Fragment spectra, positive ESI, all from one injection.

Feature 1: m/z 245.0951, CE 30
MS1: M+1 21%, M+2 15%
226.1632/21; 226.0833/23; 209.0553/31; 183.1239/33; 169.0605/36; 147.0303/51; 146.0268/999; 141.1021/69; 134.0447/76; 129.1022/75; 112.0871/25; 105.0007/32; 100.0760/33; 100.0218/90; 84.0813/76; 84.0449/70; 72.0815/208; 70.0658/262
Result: Tentative composition C10H17N2O3S+. The call may need more than this one scan. Retention time: 9.5 min.
Peak formulas, by exact mass: 70.0658 = C4H8N+ (loss of C6H9NO3S); 72.0815 = C4H10N+ (loss of C6H7NO3S); 84.0449 = C4H6NO+ (loss of C6H11NO2S); 84.0813 = C5H10N+ (loss of C5H7NO3S); 100.0218 = C4H6NS+ (loss of C6H11NO3); 129.1022 = C6H13N2O+ (loss of C4H4O2S); 141.1021 = C7H13N2O+ (loss of C3H4O2S); 146.0268 = C5H8NO2S+ (loss of C5H9NO)
Chance of each structure for C10H16N2O3S [M+H]+: 36% Cyclo(L-Pro-OMet), C[S+]([O-])CCC1NC(=O)C2CCCN2C1=O; 64% not listed

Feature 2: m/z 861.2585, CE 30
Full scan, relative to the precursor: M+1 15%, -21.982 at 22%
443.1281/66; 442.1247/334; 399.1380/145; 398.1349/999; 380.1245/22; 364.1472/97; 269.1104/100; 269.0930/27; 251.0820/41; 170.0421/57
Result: Ion C32H50N6NaO16S2+, likely [2M+Na]+ of C16H25N3O8S; structure open. Likely class: Carboxylic acids and derivatives. Another ion of the same compound would help confirm this. Retention time: 9.5 min.

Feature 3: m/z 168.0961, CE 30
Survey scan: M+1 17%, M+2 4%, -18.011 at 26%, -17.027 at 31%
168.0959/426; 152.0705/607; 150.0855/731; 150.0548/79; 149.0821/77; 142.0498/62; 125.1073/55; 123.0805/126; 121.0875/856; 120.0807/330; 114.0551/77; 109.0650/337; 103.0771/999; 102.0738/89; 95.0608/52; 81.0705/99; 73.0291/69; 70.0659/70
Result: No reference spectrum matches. Formula: undetermined. Mass differences fit H2O to 150.0855. Retention time: 9.5 min.

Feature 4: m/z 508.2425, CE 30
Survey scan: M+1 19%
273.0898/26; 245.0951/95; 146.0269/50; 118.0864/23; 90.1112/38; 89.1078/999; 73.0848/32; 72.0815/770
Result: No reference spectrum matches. Formula: undetermined. Fragments with one fitting formula: 89.1078 C4H13N2+, 72.0815 C4H10N+. Retention time: 9.6 min.

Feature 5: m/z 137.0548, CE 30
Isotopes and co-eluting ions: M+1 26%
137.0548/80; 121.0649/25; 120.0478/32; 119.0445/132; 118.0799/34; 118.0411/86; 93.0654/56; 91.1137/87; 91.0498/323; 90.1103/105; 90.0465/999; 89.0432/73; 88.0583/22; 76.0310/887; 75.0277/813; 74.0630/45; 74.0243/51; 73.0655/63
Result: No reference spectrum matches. Formula: undetermined. Mass differences fit H2O to 119.0445. Fragments with one fitting formula: 74.0243 C2H4NO2+. Retention time: 9.6 min.

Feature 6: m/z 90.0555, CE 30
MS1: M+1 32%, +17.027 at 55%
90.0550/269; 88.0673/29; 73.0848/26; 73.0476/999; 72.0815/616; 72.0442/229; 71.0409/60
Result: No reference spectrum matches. Formula: undetermined. Mass differences fit H2O to 72.0442. Fragments with one fitting formula: 72.0442 C3H6NO+. Retention time: 9.6 min.

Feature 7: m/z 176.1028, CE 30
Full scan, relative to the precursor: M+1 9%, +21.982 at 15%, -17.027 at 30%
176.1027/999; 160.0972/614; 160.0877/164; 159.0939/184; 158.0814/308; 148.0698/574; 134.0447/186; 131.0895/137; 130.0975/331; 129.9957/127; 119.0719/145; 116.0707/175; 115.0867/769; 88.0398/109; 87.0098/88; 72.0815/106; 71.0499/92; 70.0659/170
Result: Ion C6H14N3O3+, likely [M+H]+ of C6H13N3O3; structure open. Retention time: 9.6 min.

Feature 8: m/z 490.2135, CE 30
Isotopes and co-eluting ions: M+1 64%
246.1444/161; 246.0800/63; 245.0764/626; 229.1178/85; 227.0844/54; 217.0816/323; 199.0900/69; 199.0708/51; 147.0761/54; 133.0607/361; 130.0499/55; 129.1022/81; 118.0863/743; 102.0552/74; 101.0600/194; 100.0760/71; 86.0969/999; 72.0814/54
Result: Reads as magnesium adduct ion (MgC18H34N4O10+). Retention time: 9.6 min.

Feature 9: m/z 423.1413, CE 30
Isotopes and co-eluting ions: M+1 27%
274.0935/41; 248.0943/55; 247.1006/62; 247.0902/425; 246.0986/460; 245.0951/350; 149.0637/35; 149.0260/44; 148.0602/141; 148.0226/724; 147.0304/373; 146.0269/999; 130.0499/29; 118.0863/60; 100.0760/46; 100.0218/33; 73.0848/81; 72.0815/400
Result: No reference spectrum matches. Formula: undetermined. Fragments with one fitting formula: 118.0863 C5H12NO2+, 72.0815 C4H10N+. Retention time: 9.6 min.

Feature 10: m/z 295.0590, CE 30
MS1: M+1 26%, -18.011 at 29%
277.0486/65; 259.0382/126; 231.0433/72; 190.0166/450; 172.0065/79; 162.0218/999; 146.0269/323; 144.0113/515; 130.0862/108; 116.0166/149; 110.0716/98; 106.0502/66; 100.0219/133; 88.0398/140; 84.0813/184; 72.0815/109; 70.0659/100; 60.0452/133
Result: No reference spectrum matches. Formula: undetermined. Mass differences fit 2 H2O to 259.0382. Fragments with one fitting formula: 130.0862 C6H12NO2+, 110.0716 C5H8N3+, 106.0502 C3H8NO3+, 88.0398 C3H6NO2+, 84.0813 C5H10N+, 72.0815 C4H10N+. Commonly read as 84.0813 (lysine or pipecolate immonium), though other structures fit. Retention time: 9.6 min.

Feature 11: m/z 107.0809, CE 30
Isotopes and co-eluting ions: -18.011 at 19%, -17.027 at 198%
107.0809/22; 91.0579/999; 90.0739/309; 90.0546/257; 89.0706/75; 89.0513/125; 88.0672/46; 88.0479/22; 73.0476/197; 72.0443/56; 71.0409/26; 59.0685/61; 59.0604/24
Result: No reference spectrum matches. Formula: undetermined. Mass differences fit NH3 to 90.0546. Fragments with one fitting formula: 90.0546 C3H8NO2+, 89.0706 C3H9N2O+. Retention time: 9.6 min.

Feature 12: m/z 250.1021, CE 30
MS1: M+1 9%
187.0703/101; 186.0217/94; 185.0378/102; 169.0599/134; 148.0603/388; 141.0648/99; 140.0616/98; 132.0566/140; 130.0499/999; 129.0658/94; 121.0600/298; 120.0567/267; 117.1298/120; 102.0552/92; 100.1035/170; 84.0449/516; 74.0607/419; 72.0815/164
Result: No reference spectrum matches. Formula: undetermined. Mass differences fit C5H7NO3 to 121.0600. Fragments with one fitting formula: 130.0499 C5H8NO3+, 129.0658 C5H9N2O2+, 102.0552 C4H8NO2+, 84.0449 C4H6NO+, 74.0607 C3H8NO+, 72.0815 C4H10N+. Commonly read as 84.0449 (glutamate or glutamine fragment), though other structures fit. Retention time: 9.6 min.

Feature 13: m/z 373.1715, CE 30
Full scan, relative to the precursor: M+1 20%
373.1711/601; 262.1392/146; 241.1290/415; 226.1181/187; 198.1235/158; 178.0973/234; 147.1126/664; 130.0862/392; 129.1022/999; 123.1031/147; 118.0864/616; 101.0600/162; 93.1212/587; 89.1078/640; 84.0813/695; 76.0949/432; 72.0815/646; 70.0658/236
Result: [M+H]+ of C15H24N4O7; a weak lead is PyroGlu-Asp-Lys, NCCCCC(NC(=O)C(CC(=O)O)NC(=O)C1CCC(=O)N1)C(=O)O or something close to it. Retention time: 9.6 min.
Peak formulas, by exact mass: 70.0658 = C4H8N+; 72.0815 = C4H10N+; 84.0813 = C5H10N+; 89.1078 = C4H13N2+; 101.0600 = C5H9O2+; 118.0864 = C5H12NO2+; 129.1022 = C6H13N2O+; 130.0862 = C6H12NO2+; 147.1126 = C6H15N2O2+; 178.0973 = C9H12N3O+ (loss of C6H13NO6); 198.1235 = C9H16N3O2+ (loss of C6H9NO5); 226.1181 = C10H16N3O3+ (loss of C5H9NO4); 262.1392 = C10H20N3O5+ (loss of C5H5NO2)
Chance of each structure for C15H24N4O7 [M+H]+: 29% PyroGlu-Asp-Lys, NCCCCC(NC(=O)C(CC(=O)O)NC(=O)C1CCC(=O)N1)C(=O)O; 71% not listed

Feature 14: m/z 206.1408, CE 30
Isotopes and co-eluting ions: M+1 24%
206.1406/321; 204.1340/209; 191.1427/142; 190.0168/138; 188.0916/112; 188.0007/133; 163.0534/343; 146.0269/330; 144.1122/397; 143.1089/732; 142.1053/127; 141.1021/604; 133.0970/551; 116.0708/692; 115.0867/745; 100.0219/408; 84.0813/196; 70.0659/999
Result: Ion C8H18N3O3+, likely [M+H]+ of C8H17N3O3; structure open. The selected precursor is its M+2 isotope peak. Retention time: 9.7 min.

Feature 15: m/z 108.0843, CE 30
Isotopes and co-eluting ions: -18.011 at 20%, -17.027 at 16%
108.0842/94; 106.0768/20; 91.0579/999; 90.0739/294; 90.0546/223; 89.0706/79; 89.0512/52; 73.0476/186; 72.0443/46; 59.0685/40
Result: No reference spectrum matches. Formula: undetermined. Mass differences fit NH3 to 91.0579, H2O to 90.0739, H2O + NH3 to 73.0476. Retention time: 9.7 min.

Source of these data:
Organism: Mus musculus gut microbiota
Instrument: Thermo Q Exactive Orbitrap
Treatment: 13C-inulin
Material: culture medium of fecal microbiota
Dose: 4 g/L
Method: HILIC positive mode
Time: 24 h
This injection: matrix: Media
Title: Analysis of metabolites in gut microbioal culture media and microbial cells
